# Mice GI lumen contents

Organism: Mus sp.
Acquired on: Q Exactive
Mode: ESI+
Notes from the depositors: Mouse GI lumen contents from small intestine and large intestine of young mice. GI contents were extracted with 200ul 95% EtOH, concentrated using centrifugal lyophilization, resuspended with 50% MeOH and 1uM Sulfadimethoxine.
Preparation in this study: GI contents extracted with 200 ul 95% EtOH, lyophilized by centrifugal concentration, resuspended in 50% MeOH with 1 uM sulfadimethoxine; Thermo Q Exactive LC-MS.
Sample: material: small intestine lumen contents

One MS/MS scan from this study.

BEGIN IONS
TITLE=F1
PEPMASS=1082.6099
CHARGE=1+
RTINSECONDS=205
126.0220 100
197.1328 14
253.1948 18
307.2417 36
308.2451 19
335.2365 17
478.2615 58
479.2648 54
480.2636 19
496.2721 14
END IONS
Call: No annotation.
